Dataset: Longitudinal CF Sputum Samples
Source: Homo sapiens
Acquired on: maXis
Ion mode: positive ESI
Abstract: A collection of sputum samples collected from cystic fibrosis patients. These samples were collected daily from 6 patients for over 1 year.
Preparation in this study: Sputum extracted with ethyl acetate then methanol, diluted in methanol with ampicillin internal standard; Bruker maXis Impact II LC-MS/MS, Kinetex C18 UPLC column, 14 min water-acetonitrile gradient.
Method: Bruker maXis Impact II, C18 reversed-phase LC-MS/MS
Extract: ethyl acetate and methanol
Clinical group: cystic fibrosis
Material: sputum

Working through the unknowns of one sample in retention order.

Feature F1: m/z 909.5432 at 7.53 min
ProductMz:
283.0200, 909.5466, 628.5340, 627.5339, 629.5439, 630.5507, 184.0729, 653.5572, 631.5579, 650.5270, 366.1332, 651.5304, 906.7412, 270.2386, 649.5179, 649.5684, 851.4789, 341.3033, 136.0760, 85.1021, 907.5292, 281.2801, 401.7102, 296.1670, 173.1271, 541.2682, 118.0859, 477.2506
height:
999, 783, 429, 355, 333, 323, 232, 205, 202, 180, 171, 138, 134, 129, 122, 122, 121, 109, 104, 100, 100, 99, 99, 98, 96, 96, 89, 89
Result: Likely the lipid PI 38:4 (C47H83O13P, [M+Na]+). Estimated probability 0.75.
Assigned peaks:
  85.1021 = C6H13+
  341.3033 = C21H41O3+
  909.5466 = C47H83NaO13P+ (precursor)

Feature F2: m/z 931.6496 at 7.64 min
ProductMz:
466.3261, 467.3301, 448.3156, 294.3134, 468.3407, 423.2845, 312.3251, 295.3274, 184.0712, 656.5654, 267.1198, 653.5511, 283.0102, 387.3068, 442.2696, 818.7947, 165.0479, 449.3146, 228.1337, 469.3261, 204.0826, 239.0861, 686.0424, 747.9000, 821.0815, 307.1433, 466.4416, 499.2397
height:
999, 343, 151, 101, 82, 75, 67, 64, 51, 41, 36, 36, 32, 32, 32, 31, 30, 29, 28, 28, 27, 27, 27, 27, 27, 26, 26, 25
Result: Best ion formula, uncertain: C53H92N2O9P+. Estimated probability 0.65.
Assigned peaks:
  294.3134 = C20H40N+
  312.3251 = C20H42NO+
  448.3156 = C23H47NO5P+
  466.3261 = C23H49NO6P+

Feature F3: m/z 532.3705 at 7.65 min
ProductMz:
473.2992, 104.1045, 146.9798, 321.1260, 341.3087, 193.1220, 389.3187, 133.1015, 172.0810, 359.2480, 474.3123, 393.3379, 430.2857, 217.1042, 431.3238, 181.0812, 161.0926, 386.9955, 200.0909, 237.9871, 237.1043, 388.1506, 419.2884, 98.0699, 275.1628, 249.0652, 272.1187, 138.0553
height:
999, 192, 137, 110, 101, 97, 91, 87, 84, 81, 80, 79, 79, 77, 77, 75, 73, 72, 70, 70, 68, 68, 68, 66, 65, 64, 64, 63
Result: A weak lead: LPC O-18:0, C26H56NO6P, [M+Na]+. Estimated probability 0.55.
Assigned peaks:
  133.1015 = C10H13+
  138.0553 = C7H8NO2+
  193.1220 = C12H17O2+
  341.3087 = C24H39N+•
  389.3187 = C22H46O3P+
  393.3379 = C25H45O3+
  431.3238 = C22H49NaO4P+
  473.2992 = C23H47NaO6P+ loss of C3H9N

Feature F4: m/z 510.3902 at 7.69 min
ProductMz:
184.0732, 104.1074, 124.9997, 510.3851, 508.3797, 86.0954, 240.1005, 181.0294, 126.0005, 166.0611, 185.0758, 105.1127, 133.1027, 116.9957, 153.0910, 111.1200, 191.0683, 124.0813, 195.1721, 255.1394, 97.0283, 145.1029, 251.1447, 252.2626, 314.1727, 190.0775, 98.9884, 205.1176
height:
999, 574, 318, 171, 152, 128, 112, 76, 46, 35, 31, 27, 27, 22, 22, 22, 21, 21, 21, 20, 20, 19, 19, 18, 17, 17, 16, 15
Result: Likely the lipid LPC O-18:0 (C26H56NO6P, [M+H]+). Estimated probability 0.74.
Assigned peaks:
  86.0954 = C5H12N+
  104.1074 = C5H14NO+
  124.9997 = C2H6O4P+

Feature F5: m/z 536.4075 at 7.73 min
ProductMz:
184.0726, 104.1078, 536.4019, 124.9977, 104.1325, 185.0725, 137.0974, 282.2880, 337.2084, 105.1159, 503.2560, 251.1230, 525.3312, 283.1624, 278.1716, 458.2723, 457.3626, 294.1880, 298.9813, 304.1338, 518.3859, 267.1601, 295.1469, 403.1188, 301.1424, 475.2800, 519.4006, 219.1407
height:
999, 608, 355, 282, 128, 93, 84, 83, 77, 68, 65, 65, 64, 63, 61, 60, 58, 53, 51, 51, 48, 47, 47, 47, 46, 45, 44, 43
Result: Likely formula C28H58NO6P ([M+H]+, ion C28H59NO6P+). Class: Glycerophospholipids. Estimated probability 0.83.
Assigned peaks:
  104.1078 = C5H14NO+
  536.4019 = C28H59NO6P+ (precursor)
Candidates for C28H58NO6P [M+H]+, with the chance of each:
  CCCCCCCCCCCCCCCCCCOCC(CP(=O)([O-])OCC[N+](C)(C)C)OC(C)=O, p=0.10
  something else, p=0.90

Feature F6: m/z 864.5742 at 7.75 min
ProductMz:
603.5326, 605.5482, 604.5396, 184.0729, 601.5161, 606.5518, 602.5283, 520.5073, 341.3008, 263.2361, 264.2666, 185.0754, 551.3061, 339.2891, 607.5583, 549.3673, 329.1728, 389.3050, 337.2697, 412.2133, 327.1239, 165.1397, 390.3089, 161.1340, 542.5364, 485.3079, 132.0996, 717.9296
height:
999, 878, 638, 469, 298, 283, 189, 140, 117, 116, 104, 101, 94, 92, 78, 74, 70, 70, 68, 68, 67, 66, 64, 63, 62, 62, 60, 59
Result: A weak lead: PS 42:6, C48H82NO10P, [M+H]+. Estimated probability 0.58.
Assigned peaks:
  263.2361 = C18H31O+
  264.2666 = C18H34N+
  339.2891 = C21H39O3+
  389.3050 = C25H41O3+
  412.2133 = C24H30NO5+
  520.5073 = C34H66NO2+
  549.3673 = C32H54O5P+
  601.5161 = C39H69O4+
  603.5326 = C39H71O4+
  604.5396 = C35H75NO4P+
  605.5482 = C39H73O4+

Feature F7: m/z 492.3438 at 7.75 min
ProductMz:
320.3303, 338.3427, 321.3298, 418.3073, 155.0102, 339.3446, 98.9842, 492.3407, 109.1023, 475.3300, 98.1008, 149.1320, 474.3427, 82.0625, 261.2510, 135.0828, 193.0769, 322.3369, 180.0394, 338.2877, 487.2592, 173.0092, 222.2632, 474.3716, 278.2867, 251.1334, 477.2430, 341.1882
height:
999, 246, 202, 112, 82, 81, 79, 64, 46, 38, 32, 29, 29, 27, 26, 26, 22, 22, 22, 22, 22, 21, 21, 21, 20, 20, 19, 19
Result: Likely the lipid LPE O-20:2 (C25H50NO6P, [M+H]+). Estimated probability 0.86.
Assigned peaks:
  98.9842 = H4O4P+
  155.0102 = C3H8O5P+
  320.3303 = C22H42N+
  338.3427 = C22H44NO+
  418.3073 = C22H45NO4P+ loss of C3H6O2
  492.3407 = C25H51NO6P+ (precursor)

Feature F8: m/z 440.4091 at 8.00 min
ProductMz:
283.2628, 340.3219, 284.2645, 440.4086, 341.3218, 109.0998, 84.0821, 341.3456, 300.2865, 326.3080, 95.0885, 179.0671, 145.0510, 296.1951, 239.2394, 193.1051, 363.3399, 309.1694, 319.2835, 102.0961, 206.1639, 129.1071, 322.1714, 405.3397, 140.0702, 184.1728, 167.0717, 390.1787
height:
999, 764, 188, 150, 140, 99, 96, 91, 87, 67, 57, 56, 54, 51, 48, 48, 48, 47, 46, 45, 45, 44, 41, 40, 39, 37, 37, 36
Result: Best ion formula, uncertain: C27H54NO3+. This scan alone may not settle the call. Estimated probability 0.70.
Assigned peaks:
  283.2628 = C18H35O2+
  340.3219 = C21H42NO2+
  341.3218 = C25H41+ loss of C2H13NO3
  440.4086 = C27H54NO3+ (precursor)

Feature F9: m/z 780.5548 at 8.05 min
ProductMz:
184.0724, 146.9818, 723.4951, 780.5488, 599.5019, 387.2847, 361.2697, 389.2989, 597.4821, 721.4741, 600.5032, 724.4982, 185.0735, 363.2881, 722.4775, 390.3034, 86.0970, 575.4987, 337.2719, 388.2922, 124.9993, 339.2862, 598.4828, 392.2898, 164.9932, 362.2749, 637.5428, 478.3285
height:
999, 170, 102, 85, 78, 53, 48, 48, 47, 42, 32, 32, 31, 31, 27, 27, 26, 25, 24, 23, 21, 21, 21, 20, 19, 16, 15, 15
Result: Best ion formula, uncertain: C42H80NNaO8P+. Class: Glycerophospholipids. Estimated probability 0.62.
Assigned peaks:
  146.9818 = C2H5NaO4P+
  361.2697 = C21H38NaO3+
  387.2847 = C23H40NaO3+
  721.4741 = C39H71NaO8P+ loss of C3H9N
  780.5488 = C42H80NNaO8P+ (precursor)

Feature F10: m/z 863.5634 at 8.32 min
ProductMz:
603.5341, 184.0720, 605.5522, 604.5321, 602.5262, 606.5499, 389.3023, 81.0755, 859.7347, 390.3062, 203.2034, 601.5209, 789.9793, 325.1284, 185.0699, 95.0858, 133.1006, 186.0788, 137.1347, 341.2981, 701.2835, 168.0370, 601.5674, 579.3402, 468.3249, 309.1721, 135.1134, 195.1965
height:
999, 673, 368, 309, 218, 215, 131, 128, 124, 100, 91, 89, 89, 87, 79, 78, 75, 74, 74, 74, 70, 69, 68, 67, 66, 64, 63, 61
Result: Low-mass fragments fit 133.1006 C10H13+, 95.0858 C7H11+. No confident formula. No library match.

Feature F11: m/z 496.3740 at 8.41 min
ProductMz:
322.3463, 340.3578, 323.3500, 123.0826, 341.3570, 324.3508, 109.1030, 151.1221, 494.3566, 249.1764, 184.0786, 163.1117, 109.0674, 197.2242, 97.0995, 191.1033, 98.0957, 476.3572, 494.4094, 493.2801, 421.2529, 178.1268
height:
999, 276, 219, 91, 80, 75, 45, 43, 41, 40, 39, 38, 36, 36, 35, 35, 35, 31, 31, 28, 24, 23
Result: Likely formula C25H54NO6P ([M+H]+, ion C25H55NO6P+). Class: Glycerophospholipids. This scan alone may not settle the call. Estimated probability 0.73.
Assigned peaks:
  322.3463 = C22H44N+
  340.3578 = C22H46NO+

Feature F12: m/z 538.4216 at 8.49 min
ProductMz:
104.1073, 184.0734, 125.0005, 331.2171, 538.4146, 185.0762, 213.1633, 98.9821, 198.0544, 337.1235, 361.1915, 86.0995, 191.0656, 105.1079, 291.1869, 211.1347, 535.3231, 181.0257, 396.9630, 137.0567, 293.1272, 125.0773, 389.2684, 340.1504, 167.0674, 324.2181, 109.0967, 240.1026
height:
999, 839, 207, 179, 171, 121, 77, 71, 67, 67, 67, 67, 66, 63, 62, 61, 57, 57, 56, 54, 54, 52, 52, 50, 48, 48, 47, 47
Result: A weak lead: LPC O-20:0, C28H60NO6P, [M+H]+. Estimated probability 0.64.
Assigned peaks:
  104.1073 = C5H14NO+
  125.0005 = C2H6O4P+
  181.0257 = C5H10O5P+
  213.1633 = C16H21+

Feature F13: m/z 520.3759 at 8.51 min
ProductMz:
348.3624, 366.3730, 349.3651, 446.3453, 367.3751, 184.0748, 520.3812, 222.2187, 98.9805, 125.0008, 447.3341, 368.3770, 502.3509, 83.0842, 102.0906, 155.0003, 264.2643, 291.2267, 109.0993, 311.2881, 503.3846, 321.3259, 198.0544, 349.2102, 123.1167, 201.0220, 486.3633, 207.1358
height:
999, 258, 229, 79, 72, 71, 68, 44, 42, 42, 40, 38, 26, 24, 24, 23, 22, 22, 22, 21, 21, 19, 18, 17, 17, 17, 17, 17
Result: Likely the lipid LPE O-22:2 (C27H54NO6P, [M+H]+). Estimated probability 0.85.
Assigned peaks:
  348.3624 = C24H46N+
  366.3730 = C24H48NO+
  520.3812 = C27H55NO6P+ (precursor)

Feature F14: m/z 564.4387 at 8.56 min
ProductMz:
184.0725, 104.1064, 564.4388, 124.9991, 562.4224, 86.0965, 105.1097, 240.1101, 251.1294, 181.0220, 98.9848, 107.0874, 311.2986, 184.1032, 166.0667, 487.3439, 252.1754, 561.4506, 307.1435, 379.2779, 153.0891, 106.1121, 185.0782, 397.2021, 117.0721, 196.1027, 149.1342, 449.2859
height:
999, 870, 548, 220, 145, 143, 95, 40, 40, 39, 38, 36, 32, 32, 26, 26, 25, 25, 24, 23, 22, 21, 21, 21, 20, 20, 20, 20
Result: A weak lead: LPC O-22:1, C30H62NO6P, [M+H]+. Estimated probability 0.92.
Assigned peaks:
  86.0965 = C5H12N+
  104.1064 = C5H14NO+
  124.9991 = C2H6O4P+
  564.4388 = C30H63NO6P+ (precursor)

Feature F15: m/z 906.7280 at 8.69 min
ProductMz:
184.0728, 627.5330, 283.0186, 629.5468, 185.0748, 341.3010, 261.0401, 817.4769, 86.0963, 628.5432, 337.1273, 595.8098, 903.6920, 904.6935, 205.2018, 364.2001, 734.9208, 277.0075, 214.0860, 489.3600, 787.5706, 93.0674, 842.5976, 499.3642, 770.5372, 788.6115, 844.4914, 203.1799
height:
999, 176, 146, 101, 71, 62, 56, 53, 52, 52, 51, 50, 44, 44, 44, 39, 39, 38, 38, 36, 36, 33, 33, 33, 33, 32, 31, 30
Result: Likely the lipid PC O-46:5 (C54H100NO7P, [M+H]+). Estimated probability 0.75.
Assigned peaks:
  86.0963 = C5H12N+
  627.5330 = C41H71O4+
  628.5432 = C37H75NO4P+
  629.5468 = C41H73O4+

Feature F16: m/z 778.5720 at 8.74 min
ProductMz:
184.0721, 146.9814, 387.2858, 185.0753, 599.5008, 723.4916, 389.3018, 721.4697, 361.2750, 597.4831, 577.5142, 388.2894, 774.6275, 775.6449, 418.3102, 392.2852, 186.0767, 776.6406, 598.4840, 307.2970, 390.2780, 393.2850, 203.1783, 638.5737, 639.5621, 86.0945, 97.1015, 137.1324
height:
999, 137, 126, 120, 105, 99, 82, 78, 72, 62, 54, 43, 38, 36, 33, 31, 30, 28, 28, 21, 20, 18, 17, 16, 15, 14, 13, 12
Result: Likely formula C45H80NO7P ([M+H]+, ion C45H81NO7P+). Estimated probability 0.74.
Assigned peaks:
  389.3018 = C25H41O3+
  577.5142 = C37H69O4+
  599.5008 = C39H67O4+

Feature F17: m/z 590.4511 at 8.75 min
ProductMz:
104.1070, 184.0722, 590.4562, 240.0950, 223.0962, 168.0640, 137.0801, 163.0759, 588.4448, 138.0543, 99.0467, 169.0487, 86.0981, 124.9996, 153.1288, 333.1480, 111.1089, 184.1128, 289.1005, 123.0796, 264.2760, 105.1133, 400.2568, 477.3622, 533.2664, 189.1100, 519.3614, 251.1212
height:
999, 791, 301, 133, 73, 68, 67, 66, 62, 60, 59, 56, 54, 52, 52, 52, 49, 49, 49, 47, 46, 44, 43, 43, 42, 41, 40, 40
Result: Likely formula C32H64NO6P ([M+H]+, ion C32H65NO6P+). Class: Glycerophospholipids. Estimated probability 0.89.
Assigned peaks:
  104.1070 = C5H14NO+
  123.0796 = C8H11O+
  124.9996 = C2H6O4P+
  138.0543 = C7H8NO2+
  163.0759 = C10H11O2+
  184.1128 = C13H14N+
  590.4562 = C32H65NO6P+ (precursor)

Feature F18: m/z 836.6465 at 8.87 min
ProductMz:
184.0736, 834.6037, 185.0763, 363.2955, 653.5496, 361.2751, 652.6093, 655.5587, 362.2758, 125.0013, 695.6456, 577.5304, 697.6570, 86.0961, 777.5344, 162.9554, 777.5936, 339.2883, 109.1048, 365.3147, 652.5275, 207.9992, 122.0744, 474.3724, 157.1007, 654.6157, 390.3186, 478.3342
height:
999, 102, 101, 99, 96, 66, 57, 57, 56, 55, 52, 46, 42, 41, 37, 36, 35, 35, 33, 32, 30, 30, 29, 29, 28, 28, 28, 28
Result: Best ion formula, uncertain: C49H91NO7P+. Class: Glycerophospholipids. Estimated probability 0.75.
Assigned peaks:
  86.0961 = C5H12N+
  695.6456 = C44H88O3P+

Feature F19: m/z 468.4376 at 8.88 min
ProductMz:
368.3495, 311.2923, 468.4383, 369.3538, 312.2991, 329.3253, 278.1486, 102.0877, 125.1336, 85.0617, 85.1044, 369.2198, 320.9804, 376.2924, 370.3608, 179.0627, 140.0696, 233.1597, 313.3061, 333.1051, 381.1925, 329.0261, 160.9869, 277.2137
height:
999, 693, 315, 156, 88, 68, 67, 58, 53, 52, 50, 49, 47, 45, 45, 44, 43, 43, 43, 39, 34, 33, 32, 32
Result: Tentatively CCCCCCCCCCCCCCCCCC(=O)OCCN1C(C)(C)CC(O)CC1(C)C or a related isomer (C29H57NO3, [M+H]+). Class: Fatty Acyls. This scan alone may not settle the call. Estimated probability 0.69.
Assigned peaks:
  140.0696 = C7H10NO2+
  311.2923 = C20H39O2+
  368.3495 = C23H46NO2+
  468.4383 = C29H58NO3+ (precursor)
Candidates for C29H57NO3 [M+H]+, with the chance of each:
  CCCCCCCCCCCCCCCCCC(=O)OCCN1C(C)(C)CC(O)CC1(C)C, p=0.69
  something else, p=0.31
